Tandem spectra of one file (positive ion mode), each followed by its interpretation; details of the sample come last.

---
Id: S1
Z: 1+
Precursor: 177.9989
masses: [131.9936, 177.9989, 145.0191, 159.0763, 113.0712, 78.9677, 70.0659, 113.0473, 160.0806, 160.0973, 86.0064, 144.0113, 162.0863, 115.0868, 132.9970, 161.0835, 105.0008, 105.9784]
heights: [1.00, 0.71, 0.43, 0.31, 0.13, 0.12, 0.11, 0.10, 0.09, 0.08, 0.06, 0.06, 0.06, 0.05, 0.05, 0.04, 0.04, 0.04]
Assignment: Tentative composition C5H8NO2S2+. Retention time: 614 s. CE 30.
Fragment ions: m/z 70.0659 C4H8N+ | m/z 78.9677 CH3S2+ | m/z 86.0064 C3H4NS+ | m/z 131.9936 C4H6NS2+ | m/z 144.0113 C5H6NO2S+ | m/z 177.9989 C5H8NO2S2+ precursor

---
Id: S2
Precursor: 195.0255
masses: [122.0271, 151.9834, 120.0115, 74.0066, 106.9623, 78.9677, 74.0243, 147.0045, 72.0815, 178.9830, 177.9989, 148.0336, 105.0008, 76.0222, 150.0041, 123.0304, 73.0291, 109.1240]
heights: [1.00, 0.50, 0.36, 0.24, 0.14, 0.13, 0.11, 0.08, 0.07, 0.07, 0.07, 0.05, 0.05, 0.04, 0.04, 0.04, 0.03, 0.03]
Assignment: C5H11N2O2S2+; most likely C5H10N2O2S2 as [M+H]+. No structure assigned. Class: Carboxylic acids and derivatives. Retention time: 611 s. CE 30.
Fragment ions: m/z 72.0815 C4H10N+ | m/z 74.0066 C2H4NS+ | m/z 74.0243 C2H4NO2+ | m/z 78.9677 CH3S2+ | m/z 105.0008 C3H5O2S+ | m/z 106.9623 C2H3OS2+ | m/z 120.0115 C3H6NO2S+ | m/z 122.0271 C3H8NO2S+ | m/z 147.0045 C4H7N2S2+ | m/z 151.9834 C3H6NO2S2+ | m/z 177.9989 C5H8NO2S2+
Possible structures (probability): N=CCSSCC(N)C(=O)O as [M+H]+ (in silico), p=11% | NC(O)CSSCC(N)C(=O)O as [M+H-H2O]+, p=3% | none of these, p=86%

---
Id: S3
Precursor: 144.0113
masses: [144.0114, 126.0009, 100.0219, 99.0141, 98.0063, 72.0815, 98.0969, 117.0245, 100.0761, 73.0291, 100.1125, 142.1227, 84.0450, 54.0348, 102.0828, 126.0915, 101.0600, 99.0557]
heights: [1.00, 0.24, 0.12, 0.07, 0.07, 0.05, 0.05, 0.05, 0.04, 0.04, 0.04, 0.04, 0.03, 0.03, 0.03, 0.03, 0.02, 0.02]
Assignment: Tentative composition C5H6NO2S+. Retention time: 620 s. CE 30.
Fragment ions: m/z 54.0348 C3H4N+ | m/z 73.0291 C3H5O2+ | m/z 84.0450 C4H6NO+ | m/z 98.0063 C4H4NS+ | m/z 100.0219 C4H6NS+ | m/z 126.0009 C5H4NOS+ | m/z 144.0114 C5H6NO2S+ precursor

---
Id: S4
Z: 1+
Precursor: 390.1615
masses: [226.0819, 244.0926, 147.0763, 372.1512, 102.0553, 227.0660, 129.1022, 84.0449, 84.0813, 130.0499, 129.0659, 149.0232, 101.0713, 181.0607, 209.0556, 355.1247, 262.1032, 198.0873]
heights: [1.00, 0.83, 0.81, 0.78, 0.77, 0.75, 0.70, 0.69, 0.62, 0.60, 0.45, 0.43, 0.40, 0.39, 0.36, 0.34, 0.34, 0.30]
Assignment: Tentatively Gln-Asp-Gln, NC(=O)CCC(N)C(=O)NC(CC(=O)O)C(=O)NC(CCC(N)=O)C(=O)O or a related isomer (C14H23N5O8, [M+H]+). Retention time: 611 s. CE 30.
Fragment ions: m/z 84.0449 C4H6NO+ | m/z 84.0813 C5H10N+ | m/z 101.0713 C4H9N2O+ | m/z 102.0553 C4H8NO2+ | m/z 129.0659 C5H9N2O2+ | m/z 129.1022 C6H13N2O+ | m/z 130.0499 C5H8NO3+ | m/z 147.0763 C5H11N2O3+ | m/z 149.0232 C8H5O3+ | m/z 181.0607 C8H9N2O3+ | m/z 198.0873 C8H12N3O3+ | m/z 209.0556 C9H9N2O4+ | m/z 226.0819 C9H12N3O4+ | m/z 227.0660 C9H11N2O5+ | m/z 244.0926 C9H14N3O5+ | m/z 262.1032 C9H16N3O6+ | m/z 355.1247 C14H19N4O7+ | m/z 372.1512 C14H22N5O7+
Possible structures for C14H23N5O8 [M+H]+ (probability): Gln-Asp-Gln, NC(=O)CCC(N)C(=O)NC(CC(=O)O)C(=O)NC(CCC(N)=O)C(=O)O, p=15% | none of these, p=85%

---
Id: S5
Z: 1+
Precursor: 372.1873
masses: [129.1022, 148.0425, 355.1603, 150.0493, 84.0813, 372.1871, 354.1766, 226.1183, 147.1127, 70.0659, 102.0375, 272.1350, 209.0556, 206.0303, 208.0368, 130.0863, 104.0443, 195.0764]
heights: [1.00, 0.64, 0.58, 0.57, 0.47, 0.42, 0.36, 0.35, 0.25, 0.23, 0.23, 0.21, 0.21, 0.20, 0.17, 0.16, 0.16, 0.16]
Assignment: Tentative composition C15H26N5O6+. Retention time: 628 s. CE 30.
Fragment ions: m/z 70.0659 C4H8N+ | m/z 84.0813 C5H10N+ | m/z 129.1022 C6H13N2O+ | m/z 130.0863 C6H12NO2+ | m/z 147.1127 C6H15N2O2+ | m/z 195.0764 C9H11N2O3+ | m/z 208.0368 C10H8O5+• | m/z 209.0556 C9H9N2O4+ | m/z 226.1183 C10H16N3O3+ | m/z 272.1350 C10H18N5O4+ | m/z 354.1766 C15H24N5O5+ | m/z 355.1603 C15H23N4O6+ | m/z 372.1871 C15H26N5O6+ precursor

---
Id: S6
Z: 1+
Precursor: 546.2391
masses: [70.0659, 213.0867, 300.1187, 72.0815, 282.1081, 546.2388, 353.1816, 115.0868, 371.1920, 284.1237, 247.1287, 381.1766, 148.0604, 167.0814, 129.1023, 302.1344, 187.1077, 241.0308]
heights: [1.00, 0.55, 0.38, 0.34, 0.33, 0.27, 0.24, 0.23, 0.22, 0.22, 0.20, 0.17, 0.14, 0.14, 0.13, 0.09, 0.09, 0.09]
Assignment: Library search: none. Candidate ion formulas, none certain: C22H36N5O11+ (score 0.16, explains 100%). By mass alone: 115.0868 C5H11N2O+, 72.0815 C4H10N+, 70.0659 C4H8N+. Retention time: 613 s. CE 30.

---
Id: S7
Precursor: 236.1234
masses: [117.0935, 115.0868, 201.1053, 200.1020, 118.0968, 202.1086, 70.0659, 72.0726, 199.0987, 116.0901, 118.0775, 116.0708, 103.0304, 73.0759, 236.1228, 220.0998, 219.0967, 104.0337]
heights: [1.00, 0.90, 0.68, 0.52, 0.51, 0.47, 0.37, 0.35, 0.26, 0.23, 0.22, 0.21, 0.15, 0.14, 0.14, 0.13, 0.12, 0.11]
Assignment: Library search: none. No formula scored well. Losses from the precursor: NH3 to 219.0967, 2 H2O to 200.1020. By mass alone: 116.0708 C5H10NO2+, 115.0868 C5H11N2O+, 104.0337 C3H6NO3+, 70.0659 C4H8N+. Retention time: 617 s. CE 30.

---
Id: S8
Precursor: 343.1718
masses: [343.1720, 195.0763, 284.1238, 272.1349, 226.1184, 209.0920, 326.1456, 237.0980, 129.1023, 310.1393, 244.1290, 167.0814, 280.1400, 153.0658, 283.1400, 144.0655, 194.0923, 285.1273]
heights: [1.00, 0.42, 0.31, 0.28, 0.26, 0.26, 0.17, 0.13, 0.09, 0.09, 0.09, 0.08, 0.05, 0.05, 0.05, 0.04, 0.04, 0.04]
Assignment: Tentative composition C13H23N6O5+. Retention time: 616 s. CE 30.
Fragment ions: m/z 129.1023 C6H13N2O+ | m/z 144.0655 C6H10NO3+ | m/z 153.0658 C7H9N2O2+ | m/z 167.0814 C8H11N2O2+ | m/z 194.0923 C9H12N3O2+ | m/z 195.0763 C9H11N2O3+ | m/z 209.0920 C10H13N2O3+ | m/z 226.1184 C10H16N3O3+ | m/z 237.0980 C10H13N4O3+ | m/z 244.1290 C10H18N3O4+ | m/z 272.1349 C10H18N5O4+ | m/z 280.1400 C12H18N5O3+ | m/z 283.1400 C12H19N4O4+ | m/z 284.1238 C12H18N3O5+ | m/z 310.1393 C12H18N6O4+• | m/z 326.1456 C13H20N5O5+ | m/z 343.1720 C13H23N6O5+ precursor

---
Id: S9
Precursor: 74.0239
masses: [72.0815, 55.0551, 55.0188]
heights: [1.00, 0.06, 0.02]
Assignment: The ion is C2H4NO2+. Possibly formed in the source. Much of the strong signal is not assigned to this ion. The spectrum may be mixed. Retention time: 615 s. CE 30.

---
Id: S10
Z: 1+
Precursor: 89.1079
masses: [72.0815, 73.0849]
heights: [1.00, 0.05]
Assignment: C4H13N2+; most likely C4H12N2 as [M+H]+. No structure assigned. Class: Organonitrogen compounds. Retention time: 620 s. CE 30.
Fragment ions: m/z 72.0815 C4H10N+
Possible structures for C4H12N2 [M+H]+ (probability): Putrescine, NCCCCN, p=16% | 1,1-Dimethylethylenediamine, CN(C)CCN, p=5% | N-Ethylethylenediamine, CCNCCN, p=3% | none of these, p=76%

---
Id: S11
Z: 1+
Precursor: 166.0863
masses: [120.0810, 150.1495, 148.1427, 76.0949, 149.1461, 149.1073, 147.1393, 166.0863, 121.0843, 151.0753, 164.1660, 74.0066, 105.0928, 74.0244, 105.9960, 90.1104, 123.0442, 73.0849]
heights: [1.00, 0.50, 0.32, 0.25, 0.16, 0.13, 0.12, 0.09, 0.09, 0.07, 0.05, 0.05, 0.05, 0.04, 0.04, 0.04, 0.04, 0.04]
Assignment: The ion is C9H12NO2+. Much of the strong signal is not assigned to this ion. Retention time: 623 s. CE 30.

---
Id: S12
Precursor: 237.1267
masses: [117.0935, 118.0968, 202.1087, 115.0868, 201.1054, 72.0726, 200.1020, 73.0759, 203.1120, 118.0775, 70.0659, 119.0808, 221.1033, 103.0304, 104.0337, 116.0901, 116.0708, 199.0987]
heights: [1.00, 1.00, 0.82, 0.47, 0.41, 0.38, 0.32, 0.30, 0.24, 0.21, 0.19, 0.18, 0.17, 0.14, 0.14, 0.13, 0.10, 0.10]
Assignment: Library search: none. No formula scored well. Losses from the precursor: 2 H2O to 201.1054. By mass alone: 116.0708 C5H10NO2+, 115.0868 C5H11N2O+, 104.0337 C3H6NO3+, 73.0759 C3H9N2+, 70.0659 C4H8N+. Retention time: 616 s. CE 30.

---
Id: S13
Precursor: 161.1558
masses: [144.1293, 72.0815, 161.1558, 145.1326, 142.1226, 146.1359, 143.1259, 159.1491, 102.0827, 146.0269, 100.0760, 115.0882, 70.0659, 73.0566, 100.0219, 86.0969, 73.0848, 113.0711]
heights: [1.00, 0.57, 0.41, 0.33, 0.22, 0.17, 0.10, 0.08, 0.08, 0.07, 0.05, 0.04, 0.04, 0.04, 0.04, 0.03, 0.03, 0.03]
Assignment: The ion is C8H19N2O+. What was isolated is the M+2 isotope of that ion. Retention time: 614 s. CE 30.

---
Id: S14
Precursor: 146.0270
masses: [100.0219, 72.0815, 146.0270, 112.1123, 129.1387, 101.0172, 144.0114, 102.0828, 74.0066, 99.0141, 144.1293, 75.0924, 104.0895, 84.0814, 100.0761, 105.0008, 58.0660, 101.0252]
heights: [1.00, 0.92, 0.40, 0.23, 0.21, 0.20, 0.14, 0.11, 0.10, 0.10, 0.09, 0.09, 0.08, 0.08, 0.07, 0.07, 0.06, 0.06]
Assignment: The ion is C5H8NO2S+. The spectrum may be mixed. Retention time: 616 s. CE 30.

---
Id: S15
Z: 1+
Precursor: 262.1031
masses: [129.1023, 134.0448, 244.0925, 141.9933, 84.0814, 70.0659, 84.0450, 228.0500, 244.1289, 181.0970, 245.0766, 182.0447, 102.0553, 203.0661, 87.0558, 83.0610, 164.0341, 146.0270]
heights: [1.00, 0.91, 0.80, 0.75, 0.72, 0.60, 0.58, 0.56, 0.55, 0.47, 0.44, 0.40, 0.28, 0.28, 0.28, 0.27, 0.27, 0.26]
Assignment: Tentatively Gln-Asp, NC(=O)CCC(N)C(=O)NC(CC(=O)O)C(=O)O or a related isomer (C9H15N3O6, [M+H]+). Class: Carboxylic acids and derivatives. Retention time: 624 s. CE 30.
Fragment ions: m/z 70.0659 C4H8N+ | m/z 83.0610 C4H7N2+ | m/z 84.0450 C4H6NO+ | m/z 84.0814 C5H10N+ | m/z 87.0558 C3H7N2O+ | m/z 102.0553 C4H8NO2+ | m/z 129.1023 C6H13N2O+ | m/z 134.0448 C4H8NO4+ | m/z 164.0341 C8H6NO3+ | m/z 182.0447 C8H8NO4+ | m/z 203.0661 C7H11N2O5+ | m/z 244.0925 C9H14N3O5+ | m/z 245.0766 C9H13N2O6+
Possible structures for C9H15N3O6 [M+H]+ (probability): Gln-Asp, NC(=O)CCC(N)C(=O)NC(CC(=O)O)C(=O)O, p=36% | none of these, p=64%

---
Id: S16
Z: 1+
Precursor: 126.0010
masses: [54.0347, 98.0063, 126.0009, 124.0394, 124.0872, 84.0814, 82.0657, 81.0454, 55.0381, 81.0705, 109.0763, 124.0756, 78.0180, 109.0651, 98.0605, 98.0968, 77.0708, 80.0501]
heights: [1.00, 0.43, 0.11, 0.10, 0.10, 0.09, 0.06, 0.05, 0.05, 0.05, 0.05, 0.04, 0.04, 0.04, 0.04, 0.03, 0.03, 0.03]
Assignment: Tentative composition C5H4NOS+. Another ion of the same compound would help confirm this. Retention time: 629 s. CE 30.
Fragment ions: m/z 54.0347 C3H4N+ | m/z 98.0063 C4H4NS+ | m/z 126.0009 C5H4NOS+ precursor

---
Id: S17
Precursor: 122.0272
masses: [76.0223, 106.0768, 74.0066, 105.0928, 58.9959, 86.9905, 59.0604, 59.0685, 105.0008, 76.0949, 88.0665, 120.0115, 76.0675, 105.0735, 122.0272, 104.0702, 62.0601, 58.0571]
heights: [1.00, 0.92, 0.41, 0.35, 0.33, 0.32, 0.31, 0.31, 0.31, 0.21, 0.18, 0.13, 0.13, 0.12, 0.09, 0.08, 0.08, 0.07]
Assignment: The ion is C3H8NO2S+. A better scan would help confirm this. Retention time: 618 s. CE 30.

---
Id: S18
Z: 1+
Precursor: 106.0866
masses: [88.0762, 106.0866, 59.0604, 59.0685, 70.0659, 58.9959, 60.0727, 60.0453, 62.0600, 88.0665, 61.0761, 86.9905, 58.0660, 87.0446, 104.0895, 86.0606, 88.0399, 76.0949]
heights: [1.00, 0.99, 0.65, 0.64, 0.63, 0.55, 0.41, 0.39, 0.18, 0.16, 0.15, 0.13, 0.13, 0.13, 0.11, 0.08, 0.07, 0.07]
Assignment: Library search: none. No formula scored well. Losses from the precursor: H2O to 88.0762, 2 H2O to 70.0659, C2H6O to 60.0453. By mass alone: 88.0762 C4H10NO+, 62.0600 C2H8NO+, 60.0453 C2H6NO+, 59.0604 C2H7N2+, 58.0660 C3H8N+. The spectrum may be mixed. Retention time: 626 s. CE 30.

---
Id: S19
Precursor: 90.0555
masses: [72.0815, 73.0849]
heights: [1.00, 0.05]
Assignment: The ion is C3H8NO2+. Much of the strong signal is not assigned to this ion. Retention time: 620 s. CE 30.

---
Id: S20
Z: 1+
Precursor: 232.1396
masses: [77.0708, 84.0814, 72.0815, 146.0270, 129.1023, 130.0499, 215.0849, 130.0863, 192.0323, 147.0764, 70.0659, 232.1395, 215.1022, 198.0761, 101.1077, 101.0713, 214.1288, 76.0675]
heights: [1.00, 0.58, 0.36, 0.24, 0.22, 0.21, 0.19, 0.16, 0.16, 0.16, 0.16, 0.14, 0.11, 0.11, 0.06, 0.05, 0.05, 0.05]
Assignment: Tentative composition C8H18N5O3+. The call may need more than this one scan. The spectrum may be mixed. Retention time: 624 s. CE 30.
Fragment ions: m/z 70.0659 C4H8N+ | m/z 72.0815 C4H10N+ | m/z 77.0708 C2H9N2O+ | m/z 84.0814 C5H10N+ | m/z 101.0713 C4H9N2O+ | m/z 101.1077 C5H13N2+ | m/z 129.1023 C6H13N2O+ | m/z 130.0499 C5H8NO3+ | m/z 130.0863 C6H12NO2+ | m/z 147.0764 C5H11N2O3+ | m/z 232.1395 C8H18N5O3+ precursor

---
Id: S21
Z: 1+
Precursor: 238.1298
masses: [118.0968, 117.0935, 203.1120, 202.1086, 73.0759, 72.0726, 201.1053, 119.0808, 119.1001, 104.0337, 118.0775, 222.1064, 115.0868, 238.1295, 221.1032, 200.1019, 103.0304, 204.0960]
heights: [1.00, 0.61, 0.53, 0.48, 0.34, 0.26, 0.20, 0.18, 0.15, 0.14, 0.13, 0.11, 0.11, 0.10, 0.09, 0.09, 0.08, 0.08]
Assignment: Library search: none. No formula scored well. Losses from the precursor: 2 H2O to 202.1086. By mass alone: 115.0868 C5H11N2O+, 104.0337 C3H6NO3+, 73.0759 C3H9N2+. Retention time: 614 s. CE 30.

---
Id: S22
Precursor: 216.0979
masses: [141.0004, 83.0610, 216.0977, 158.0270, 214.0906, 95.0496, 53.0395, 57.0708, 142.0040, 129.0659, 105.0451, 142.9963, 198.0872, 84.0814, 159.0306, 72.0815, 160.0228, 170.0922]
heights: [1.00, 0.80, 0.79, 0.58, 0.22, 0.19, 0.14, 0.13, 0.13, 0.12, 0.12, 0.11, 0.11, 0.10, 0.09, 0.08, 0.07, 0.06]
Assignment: Tentative composition C8H14N3O4+. The call may need more than this one scan. Retention time: 619 s. CE 30.

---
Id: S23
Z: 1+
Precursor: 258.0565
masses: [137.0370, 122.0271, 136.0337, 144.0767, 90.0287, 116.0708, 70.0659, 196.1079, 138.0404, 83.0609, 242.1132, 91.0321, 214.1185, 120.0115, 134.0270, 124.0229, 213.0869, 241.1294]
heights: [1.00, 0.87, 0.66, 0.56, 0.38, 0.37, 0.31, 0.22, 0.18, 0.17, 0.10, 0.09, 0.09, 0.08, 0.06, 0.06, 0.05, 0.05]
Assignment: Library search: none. No formula scored well. By mass alone: 116.0708 C5H10NO2+, 83.0609 C4H7N2+, 70.0659 C4H8N+. Retention time: 612 s. CE 30.

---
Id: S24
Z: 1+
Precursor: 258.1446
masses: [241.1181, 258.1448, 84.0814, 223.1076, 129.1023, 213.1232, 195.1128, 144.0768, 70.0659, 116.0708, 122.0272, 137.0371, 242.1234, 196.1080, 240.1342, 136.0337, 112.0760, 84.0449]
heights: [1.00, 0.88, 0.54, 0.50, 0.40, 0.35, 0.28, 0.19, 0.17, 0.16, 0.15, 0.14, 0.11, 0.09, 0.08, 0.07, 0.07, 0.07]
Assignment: Tentative composition C11H20N3O4+. A better scan would help confirm this. Retention time: 622 s. CE 30.
Fragment ions: m/z 70.0659 C4H8N+ | m/z 84.0449 C4H6NO+ | m/z 84.0814 C5H10N+ | m/z 112.0760 C6H10NO+ | m/z 116.0708 C5H10NO2+ | m/z 129.1023 C6H13N2O+ | m/z 144.0768 C5H10N3O2+ | m/z 195.1128 C10H15N2O2+ | m/z 196.1080 C9H14N3O2+ | m/z 213.1232 C10H17N2O3+ | m/z 223.1076 C11H15N2O3+ | m/z 240.1342 C11H18N3O3+ | m/z 241.1181 C11H17N2O4+ | m/z 258.1448 C11H20N3O4+ precursor

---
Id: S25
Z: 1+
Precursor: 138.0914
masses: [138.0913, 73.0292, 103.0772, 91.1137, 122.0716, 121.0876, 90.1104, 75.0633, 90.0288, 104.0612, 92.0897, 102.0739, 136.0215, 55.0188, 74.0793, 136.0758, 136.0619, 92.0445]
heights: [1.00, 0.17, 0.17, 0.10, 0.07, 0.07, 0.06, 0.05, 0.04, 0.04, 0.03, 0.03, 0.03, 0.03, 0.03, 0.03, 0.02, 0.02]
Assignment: Tentative composition C8H12NO+. Retention time: 626 s. CE 30.

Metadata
Species: Mus musculus gut microbiota
Instrument: Thermo Q Exactive Orbitrap
This injection: material: culture medium of fecal microbiota; dose: 4 g/L; time: 24 h; treatment: 13C-inulin; method: HILIC positive mode; matrix: Media
Project: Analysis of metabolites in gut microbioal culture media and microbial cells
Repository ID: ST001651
